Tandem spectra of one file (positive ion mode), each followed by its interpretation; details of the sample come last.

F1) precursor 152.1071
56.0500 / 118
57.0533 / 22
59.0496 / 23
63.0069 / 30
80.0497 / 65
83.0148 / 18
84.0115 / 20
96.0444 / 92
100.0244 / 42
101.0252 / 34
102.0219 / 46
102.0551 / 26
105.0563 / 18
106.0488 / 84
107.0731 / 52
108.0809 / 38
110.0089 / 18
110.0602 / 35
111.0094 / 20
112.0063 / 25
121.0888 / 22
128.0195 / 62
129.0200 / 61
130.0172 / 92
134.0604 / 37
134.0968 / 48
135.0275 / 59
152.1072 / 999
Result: C9H14NO+; most likely C9H13NO as [M+H]+. No structure assigned. Eluted at 0.3 min.

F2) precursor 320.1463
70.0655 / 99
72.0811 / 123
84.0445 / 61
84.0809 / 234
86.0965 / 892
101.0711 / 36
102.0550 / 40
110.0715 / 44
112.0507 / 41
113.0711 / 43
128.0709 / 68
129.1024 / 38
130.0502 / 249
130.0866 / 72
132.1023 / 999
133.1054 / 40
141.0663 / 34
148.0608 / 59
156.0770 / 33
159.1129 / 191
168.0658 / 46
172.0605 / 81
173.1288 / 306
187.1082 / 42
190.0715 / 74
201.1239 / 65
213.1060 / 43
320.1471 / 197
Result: Best ion formula, uncertain: C12H22N3O7+. Eluted at 0.3 min.
Assigned peaks: 320.1471: C12H22N3O7+ (precursor); 201.1239: C9H17N2O3+; 190.0715: C7H12NO5+; 187.1082: C8H15N2O3+; 173.1288: C8H17N2O2+; 172.0605: C7H10NO4+; 168.0658: C8H10NO3+; 159.1129: C7H15N2O2+; 148.0608: C5H10NO4+; 132.1023: C6H14NO2+; 130.0866: C6H12NO2+; 130.0502: C5H8NO3+; 128.0709: C6H10NO2+; 113.0711: C5H9N2O+; 112.0507: C4H6N3O+; 110.0715: C5H8N3+; 86.0965: C5H12N+; 84.0809: C5H10N+; 84.0445: C4H6NO+; 72.0811: C4H10N+; 70.0655: C4H8N+

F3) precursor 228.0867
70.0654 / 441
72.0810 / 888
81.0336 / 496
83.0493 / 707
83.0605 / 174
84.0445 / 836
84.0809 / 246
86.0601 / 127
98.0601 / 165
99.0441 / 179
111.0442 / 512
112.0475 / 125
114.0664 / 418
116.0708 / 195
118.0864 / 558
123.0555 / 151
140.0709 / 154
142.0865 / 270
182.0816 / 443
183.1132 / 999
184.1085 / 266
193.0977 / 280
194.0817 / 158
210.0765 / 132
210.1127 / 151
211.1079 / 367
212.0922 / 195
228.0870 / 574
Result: Best ion formula, uncertain: C10H14NO5+. Eluted at 0.4 min.
Assigned peaks: 228.0870: C10H14NO5+ (precursor); 210.0765: C10H12NO4+; 182.0816: C9H12NO3+; 142.0865: C7H12NO2+; 140.0709: C7H10NO2+; 116.0708: C5H10NO2+; 111.0442: C6H7O2+; 99.0441: C5H7O2+; 98.0601: C5H8NO+; 86.0601: C4H8NO+; 84.0809: C5H10N+; 84.0445: C4H6NO+; 83.0493: C5H7O+; 81.0336: C5H5O+; 72.0810: C4H10N+; 70.0654: C4H8N+

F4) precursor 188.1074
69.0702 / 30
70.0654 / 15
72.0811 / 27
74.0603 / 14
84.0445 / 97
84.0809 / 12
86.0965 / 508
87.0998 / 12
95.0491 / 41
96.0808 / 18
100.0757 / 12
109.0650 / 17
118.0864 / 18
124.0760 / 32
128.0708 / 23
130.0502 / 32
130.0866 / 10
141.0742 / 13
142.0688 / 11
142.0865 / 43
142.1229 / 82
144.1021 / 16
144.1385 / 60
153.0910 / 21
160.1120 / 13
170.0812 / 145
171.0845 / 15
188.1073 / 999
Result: Best ion formula, uncertain: C12H14NO+. This ion alone may not settle the call. Eluted at 0.4 min.

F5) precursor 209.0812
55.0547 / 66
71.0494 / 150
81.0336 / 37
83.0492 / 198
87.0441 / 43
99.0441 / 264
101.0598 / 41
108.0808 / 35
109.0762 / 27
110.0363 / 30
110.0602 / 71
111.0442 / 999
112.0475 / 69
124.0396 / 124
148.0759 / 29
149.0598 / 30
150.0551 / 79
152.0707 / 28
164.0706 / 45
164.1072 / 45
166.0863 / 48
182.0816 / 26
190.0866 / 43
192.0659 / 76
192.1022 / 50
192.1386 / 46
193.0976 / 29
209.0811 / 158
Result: C11H13O4+; most likely C11H12O4 as [M+H]+. No structure assigned. Eluted at 0.4 min.
Assigned peaks: 209.0811: C11H13O4+ (precursor); 111.0442: C6H7O2+; 101.0598: C5H9O2+; 99.0441: C5H7O2+; 87.0441: C4H7O2+; 83.0492: C5H7O+; 71.0494: C4H7O+; 55.0547: C4H7+

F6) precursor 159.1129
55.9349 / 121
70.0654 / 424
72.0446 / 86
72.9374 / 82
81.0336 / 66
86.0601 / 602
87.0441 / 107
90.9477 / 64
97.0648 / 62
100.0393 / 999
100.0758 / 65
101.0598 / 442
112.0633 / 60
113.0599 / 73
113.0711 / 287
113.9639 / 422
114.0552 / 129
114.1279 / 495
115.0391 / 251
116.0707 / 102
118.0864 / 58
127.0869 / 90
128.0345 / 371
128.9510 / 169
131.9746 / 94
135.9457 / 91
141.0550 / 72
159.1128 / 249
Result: Best ion formula, uncertain: C7H15N2O2+. Eluted at 0.5 min.
Assigned peaks: 159.1128: C7H15N2O2+ (precursor); 127.0869: C6H11N2O+; 118.0864: C5H12NO2+; 116.0707: C5H10NO2+; 114.0552: C5H8NO2+; 113.0711: C5H9N2O+; 113.0599: C6H9O2+; 101.0598: C5H9O2+; 100.0758: C5H10NO+; 100.0393: C4H6NO2+; 97.0648: C6H9O+; 87.0441: C4H7O2+; 86.0601: C4H8NO+; 81.0336: C5H5O+; 72.0446: C3H6NO+; 70.0654: C4H8N+

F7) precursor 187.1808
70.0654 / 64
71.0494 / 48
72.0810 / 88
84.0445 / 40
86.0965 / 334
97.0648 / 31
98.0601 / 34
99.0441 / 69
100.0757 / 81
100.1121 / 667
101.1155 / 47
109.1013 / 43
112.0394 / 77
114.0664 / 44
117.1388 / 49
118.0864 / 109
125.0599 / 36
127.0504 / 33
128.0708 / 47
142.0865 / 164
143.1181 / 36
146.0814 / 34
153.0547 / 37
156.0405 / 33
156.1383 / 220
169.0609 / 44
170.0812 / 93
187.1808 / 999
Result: C10H23N2O+; most likely C10H22N2O as [M+H]+. No structure assigned. Eluted at 0.5 min.
Assigned peaks: 187.1808: C10H23N2O+ (precursor); 156.1383: C9H18NO+; 143.1181: C7H15N2O+; 117.1388: C6H17N2+; 109.1013: C8H13+; 100.1121: C6H14N+; 100.0757: C5H10NO+; 98.0601: C5H8NO+; 97.0648: C6H9O+; 86.0965: C5H12N+; 84.0445: C4H6NO+; 72.0810: C4H10N+; 71.0494: C4H7O+; 70.0654: C4H8N+

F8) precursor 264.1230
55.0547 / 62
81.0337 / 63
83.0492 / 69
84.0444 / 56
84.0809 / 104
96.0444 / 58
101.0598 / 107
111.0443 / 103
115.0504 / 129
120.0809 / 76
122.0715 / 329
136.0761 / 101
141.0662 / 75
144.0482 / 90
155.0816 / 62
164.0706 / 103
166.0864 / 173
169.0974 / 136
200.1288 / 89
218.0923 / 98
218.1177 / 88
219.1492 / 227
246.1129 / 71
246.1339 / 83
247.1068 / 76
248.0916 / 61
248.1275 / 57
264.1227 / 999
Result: C14H18NO4+; most likely C14H17NO4 as [M+H]+. No structure assigned. Eluted at 0.6 min.

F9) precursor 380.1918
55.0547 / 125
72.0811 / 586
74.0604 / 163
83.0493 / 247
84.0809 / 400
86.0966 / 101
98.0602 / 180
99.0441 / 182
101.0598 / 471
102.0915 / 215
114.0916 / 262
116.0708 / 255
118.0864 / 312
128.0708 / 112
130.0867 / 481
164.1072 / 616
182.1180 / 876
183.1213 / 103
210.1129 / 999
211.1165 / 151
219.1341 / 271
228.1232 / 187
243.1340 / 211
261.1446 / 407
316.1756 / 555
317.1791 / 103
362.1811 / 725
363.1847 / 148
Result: C16H30NO9+; most likely C16H29NO9 as [M+H]+. No structure assigned. Eluted at 0.6 min.
Assigned peaks: 362.1811: C16H28NO8+; 316.1756: C15H26NO6+; 228.1232: C11H18NO4+; 182.1180: C10H16NO2+; 164.1072: C10H14NO+; 130.0867: C6H12NO2+; 128.0708: C6H10NO2+; 118.0864: C5H12NO2+; 116.0708: C5H10NO2+; 114.0916: C6H12NO+; 102.0915: C5H12NO+; 101.0598: C5H9O2+; 99.0441: C5H7O2+; 98.0602: C5H8NO+; 86.0966: C5H12N+; 84.0809: C5H10N+; 83.0493: C5H7O+; 74.0604: C3H8NO+; 72.0811: C4H10N+; 55.0547: C4H7+

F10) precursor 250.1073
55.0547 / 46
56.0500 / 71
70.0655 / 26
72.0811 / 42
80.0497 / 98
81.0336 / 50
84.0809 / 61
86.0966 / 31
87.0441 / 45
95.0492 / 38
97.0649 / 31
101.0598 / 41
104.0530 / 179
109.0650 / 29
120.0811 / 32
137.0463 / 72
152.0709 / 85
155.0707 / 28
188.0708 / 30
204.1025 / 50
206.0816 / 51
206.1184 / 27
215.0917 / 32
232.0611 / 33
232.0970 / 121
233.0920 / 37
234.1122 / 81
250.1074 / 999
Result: Best ion formula, uncertain: C13H16NO4+. Eluted at 0.7 min.
Assigned peaks: 250.1074: C13H16NO4+ (precursor); 232.0970: C13H14NO3+; 206.1184: C12H16NO2+; 206.0816: C11H12NO3+; 204.1025: C12H14NO2+; 188.0708: C11H10NO2+; 155.0707: C8H11O3+; 152.0709: C8H10NO2+; 120.0811: C8H10N+; 109.0650: C7H9O+; 101.0598: C5H9O2+; 97.0649: C6H9O+; 95.0492: C6H7O+; 87.0441: C4H7O2+; 86.0966: C5H12N+; 84.0809: C5H10N+; 81.0336: C5H5O+; 80.0497: C5H6N+; 72.0811: C4H10N+; 70.0655: C4H8N+; 56.0500: C3H6N+; 55.0547: C4H7+

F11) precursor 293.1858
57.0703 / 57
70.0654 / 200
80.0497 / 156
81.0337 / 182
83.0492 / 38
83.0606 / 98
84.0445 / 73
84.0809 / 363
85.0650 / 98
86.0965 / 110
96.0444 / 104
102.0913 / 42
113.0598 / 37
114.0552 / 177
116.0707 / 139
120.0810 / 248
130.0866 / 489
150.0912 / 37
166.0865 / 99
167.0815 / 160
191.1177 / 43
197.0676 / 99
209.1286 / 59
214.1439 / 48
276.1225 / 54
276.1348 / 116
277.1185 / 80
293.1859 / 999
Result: Best ion formula, uncertain: C16H25N2O3+. Eluted at 0.9 min.
Assigned peaks: 293.1859: C16H25N2O3+ (precursor); 214.1439: C11H20NO3+; 209.1286: C11H17N2O2+; 191.1177: C11H15N2O+; 167.0815: C8H11N2O2+; 166.0865: C9H12NO2+; 150.0912: C9H12NO+; 130.0866: C6H12NO2+; 120.0810: C8H10N+; 116.0707: C5H10NO2+; 114.0552: C5H8NO2+; 113.0598: C6H9O2+; 102.0913: C5H12NO+; 96.0444: C5H6NO+; 86.0965: C5H12N+; 85.0650: C5H9O+; 84.0809: C5H10N+; 84.0445: C4H6NO+; 83.0606: C4H7N2+; 83.0492: C5H7O+; 81.0337: C5H5O+; 80.0497: C5H6N+; 70.0654: C4H8N+; 57.0703: C4H9+

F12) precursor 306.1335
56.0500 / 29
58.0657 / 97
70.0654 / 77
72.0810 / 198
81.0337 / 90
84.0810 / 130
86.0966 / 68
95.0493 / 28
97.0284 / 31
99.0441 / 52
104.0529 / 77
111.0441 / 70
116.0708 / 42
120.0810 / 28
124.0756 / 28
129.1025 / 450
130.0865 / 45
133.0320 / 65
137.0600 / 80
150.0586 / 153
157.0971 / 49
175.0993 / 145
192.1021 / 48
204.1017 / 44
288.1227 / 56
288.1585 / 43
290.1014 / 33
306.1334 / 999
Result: Losses from the precursor: H2O to 288.1227. Small ions: 157.0971 C7H13N2O2+, 130.0865 C6H12NO2+, 129.1025 C6H13N2O+, 124.0756 C7H10NO+, 120.0810 C8H10N+, 116.0708 C5H10NO2+, 111.0441 C6H7O2+, 99.0441 C5H7O2+, 97.0284 C5H5O2+, 95.0493 C6H7O+, 86.0966 C5H12N+, 84.0810 C5H10N+, 81.0337 C5H5O+, 72.0810 C4H10N+, 70.0654 C4H8N+, 58.0657 C3H8N+, 56.0500 C3H6N+. Possible markers: 86.0966 (leucine or isoleucine immonium), 84.0810 (lysine or pipecolate immonium), 70.0654 (proline immonium). No confident formula. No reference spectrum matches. Eluted at 1.0 min.

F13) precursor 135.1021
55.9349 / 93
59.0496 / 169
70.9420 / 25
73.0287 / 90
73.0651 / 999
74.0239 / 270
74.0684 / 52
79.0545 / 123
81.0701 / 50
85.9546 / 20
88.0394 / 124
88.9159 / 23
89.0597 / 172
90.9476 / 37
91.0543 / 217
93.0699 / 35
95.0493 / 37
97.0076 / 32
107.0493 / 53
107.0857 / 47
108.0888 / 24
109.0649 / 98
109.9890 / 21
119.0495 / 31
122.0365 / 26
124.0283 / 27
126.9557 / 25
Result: Likely 2-(2-Ethoxyethoxy)ethanol, CCOCCOCCO (C6H14O3, [M+H]+). Likely class: Organooxygen compounds. Eluted at 1.0 min.
Assigned peaks: 89.0597: C4H9O2+; 81.0701: C6H9+; 73.0651: C4H9O+; 73.0287: C3H5O2+; 59.0496: C3H7O+
Possible structures for C6H14O3 [M+H]+ (probability): 2-(2-Ethoxyethoxy)ethanol, CCOCCOCCO, p=80%; none of these, p=20%

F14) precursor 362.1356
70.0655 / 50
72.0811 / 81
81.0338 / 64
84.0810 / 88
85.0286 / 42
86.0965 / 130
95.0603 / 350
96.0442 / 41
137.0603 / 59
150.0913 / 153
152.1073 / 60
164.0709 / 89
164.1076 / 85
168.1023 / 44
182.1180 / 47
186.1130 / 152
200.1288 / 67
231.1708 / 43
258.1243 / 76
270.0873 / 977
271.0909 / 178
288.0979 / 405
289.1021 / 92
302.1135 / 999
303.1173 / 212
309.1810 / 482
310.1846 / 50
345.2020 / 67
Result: C17H20N3O6+; most likely C17H19N3O6 as [M+H]+. No structure assigned. Eluted at 1.2 min.
Assigned peaks: 302.1135: C15H16N3O4+; 288.0979: C14H14N3O4+; 270.0873: C14H12N3O3+; 258.1243: C14H16N3O2+; 186.1130: C9H16NO3+; 182.1180: C10H16NO2+; 168.1023: C9H14NO2+; 164.1076: C10H14NO+; 164.0709: C9H10NO2+; 152.1073: C9H14NO+; 150.0913: C9H12NO+; 137.0603: C8H9O2+; 96.0442: C5H6NO+; 95.0603: C5H7N2+; 86.0965: C5H12N+; 85.0286: C4H5O2+; 84.0810: C5H10N+; 81.0338: C5H5O+; 72.0811: C4H10N+; 70.0655: C4H8N+
Possible structures for C17H19N3O6 [M+H]+ (probability): CON=C(C)c1cccc(Oc2nc(OC)cc(OC)n2)c1C(=O)OC, p=18%; COC(=O)CC1(C(=O)OC)NC(c2cccnc2)C2C(=O)N(C)C(=O)C21, p=3%; none of these, p=79%

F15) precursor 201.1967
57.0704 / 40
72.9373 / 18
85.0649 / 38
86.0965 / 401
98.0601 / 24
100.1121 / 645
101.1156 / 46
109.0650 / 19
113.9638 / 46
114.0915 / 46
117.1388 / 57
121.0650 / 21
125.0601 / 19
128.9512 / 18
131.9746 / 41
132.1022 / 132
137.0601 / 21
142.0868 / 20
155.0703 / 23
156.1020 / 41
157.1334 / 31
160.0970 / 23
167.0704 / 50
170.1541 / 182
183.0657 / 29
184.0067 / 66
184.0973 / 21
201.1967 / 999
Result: C11H25N2O+; most likely C11H24N2O as [M+H]+. No structure assigned. Eluted at 1.2 min.
Assigned peaks: 201.1967: C11H25N2O+ (precursor); 170.1541: C10H20NO+; 157.1334: C8H17N2O+; 117.1388: C6H17N2+; 114.0915: C6H12NO+; 100.1121: C6H14N+; 86.0965: C5H12N+; 85.0649: C5H9O+; 57.0704: C4H9+
Possible structures for C11H24N2O [M+H]+ (probability): CCCCC(=O)NCCCCCNC (in silico), p=7%; 3-methyl-N-[5-(methylamino)pentyl]butanamide, CNCCCCCNC(=O)CC(C)C, p=4%; none of these, p=89%

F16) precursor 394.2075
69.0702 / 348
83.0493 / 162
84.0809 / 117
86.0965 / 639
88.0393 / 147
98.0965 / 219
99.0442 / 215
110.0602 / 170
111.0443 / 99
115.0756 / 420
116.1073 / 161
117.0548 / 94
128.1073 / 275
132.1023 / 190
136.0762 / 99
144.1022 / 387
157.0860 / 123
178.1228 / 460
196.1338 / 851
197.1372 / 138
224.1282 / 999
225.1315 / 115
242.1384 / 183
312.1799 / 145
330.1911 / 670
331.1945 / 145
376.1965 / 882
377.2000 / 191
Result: C17H32NO9+; most likely C17H31NO9 as [M+H]+. No structure assigned. Eluted at 1.3 min.
Assigned peaks: 376.1965: C17H30NO8+; 330.1911: C16H28NO6+; 312.1799: C16H26NO5+; 242.1384: C12H20NO4+; 196.1338: C11H18NO2+; 178.1228: C11H16NO+; 157.0860: C8H13O3+; 144.1022: C7H14NO2+; 136.0762: C8H10NO+; 132.1023: C6H14NO2+; 128.1073: C7H14NO+; 117.0548: C5H9O3+; 116.1073: C6H14NO+; 115.0756: C6H11O2+; 111.0443: C6H7O2+; 110.0602: C6H8NO+; 99.0442: C5H7O2+; 98.0965: C6H12N+; 88.0393: C3H6NO2+; 86.0965: C5H12N+; 84.0809: C5H10N+; 83.0493: C5H7O+; 69.0702: C5H9+

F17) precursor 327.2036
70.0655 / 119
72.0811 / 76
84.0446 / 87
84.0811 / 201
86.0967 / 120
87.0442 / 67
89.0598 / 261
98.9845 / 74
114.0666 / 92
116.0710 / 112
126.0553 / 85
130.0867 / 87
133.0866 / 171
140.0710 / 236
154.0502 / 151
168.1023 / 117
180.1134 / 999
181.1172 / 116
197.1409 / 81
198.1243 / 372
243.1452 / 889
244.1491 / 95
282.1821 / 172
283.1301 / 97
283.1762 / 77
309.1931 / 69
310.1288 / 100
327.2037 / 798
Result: Best ion formula, uncertain: C15H27N4O4+. A better scan would help confirm this. Eluted at 1.4 min.
Assigned peaks: 327.2037: C15H27N4O4+ (precursor); 309.1931: C15H25N4O3+; 283.1762: C13H23N4O3+; 282.1821: C14H24N3O3+; 243.1452: C10H19N4O3+; 198.1243: C9H16N3O2+; 197.1409: C9H17N4O+; 180.1134: C9H14N3O+; 168.1023: C9H14NO2+; 154.0502: C7H8NO3+; 140.0710: C7H10NO2+; 130.0867: C6H12NO2+; 126.0553: C6H8NO2+; 116.0710: C5H10NO2+; 114.0666: C4H8N3O+; 87.0442: C4H7O2+; 86.0967: C5H12N+; 84.0811: C5H10N+; 84.0446: C4H6NO+; 72.0811: C4H10N+; 70.0655: C4H8N+

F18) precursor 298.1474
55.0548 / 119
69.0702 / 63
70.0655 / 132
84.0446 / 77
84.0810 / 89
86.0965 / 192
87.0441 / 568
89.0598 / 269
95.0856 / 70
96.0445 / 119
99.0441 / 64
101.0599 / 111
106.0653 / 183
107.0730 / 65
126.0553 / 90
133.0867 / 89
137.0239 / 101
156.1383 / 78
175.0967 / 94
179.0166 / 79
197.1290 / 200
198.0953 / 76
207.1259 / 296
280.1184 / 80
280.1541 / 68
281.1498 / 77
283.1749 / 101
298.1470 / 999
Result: Formula candidates: C15H24NO3S+ (score 0.59, explains 74%). If right, neutral C15H23NO3S, [M+H]+. If C15H24NO3S+: fragments: 198.0953 C10H16NOS+, 156.1383 C9H18NO+, 137.0239 C7H5O3+, 126.0553 C6H8NO2+, 106.0653 C7H8N+, 101.0599 C5H9O2+, 99.0441 C5H7O2+, 96.0445 C5H6NO+, 95.0856 C7H11+, 87.0441 C4H7O2+, 86.0965 C5H12N+, 84.0810 C5H10N+, 84.0446 C4H6NO+, 70.0655 C4H8N+, 69.0702 C5H9+, 55.0548 C4H7+. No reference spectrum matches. Eluted at 1.6 min.

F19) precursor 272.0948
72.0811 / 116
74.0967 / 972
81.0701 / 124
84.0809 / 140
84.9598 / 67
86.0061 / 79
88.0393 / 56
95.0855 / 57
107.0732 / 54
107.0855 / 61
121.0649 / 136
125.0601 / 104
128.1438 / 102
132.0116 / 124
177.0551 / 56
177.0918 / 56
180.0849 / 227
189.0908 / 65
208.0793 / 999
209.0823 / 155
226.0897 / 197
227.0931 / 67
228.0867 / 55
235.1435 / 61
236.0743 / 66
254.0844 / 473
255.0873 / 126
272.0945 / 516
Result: C12H18NO4S+; most likely C12H17NO4S as [M+H]+. No structure assigned. Eluted at 1.7 min.
Assigned peaks: 272.0945: C12H18NO4S+ (precursor); 254.0844: C12H16NO3S+; 236.0743: C12H14NO2S+; 226.0897: C11H16NO2S+; 208.0793: C11H14NOS+; 189.0908: C12H13O2+; 180.0849: C10H14NS+; 177.0918: C11H13O2+; 177.0551: C10H9O3+; 132.0116: C4H6NO2S+; 125.0601: C7H9O2+; 121.0649: C8H9O+; 107.0855: C8H11+; 95.0855: C7H11+; 88.0393: C3H6NO2+; 86.0061: C3H4NS+; 84.0809: C5H10N+; 81.0701: C6H9+; 74.0967: C4H12N+; 72.0811: C4H10N+
Possible structures for C12H17NO4S [M+H]+ (probability): Nc1cc(CCCC(=O)O)sc1CCCC(=O)O, p=38%; none of these, p=62%

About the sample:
Source: Homo sapiens
Mass spectrometer: Q Exactive
Study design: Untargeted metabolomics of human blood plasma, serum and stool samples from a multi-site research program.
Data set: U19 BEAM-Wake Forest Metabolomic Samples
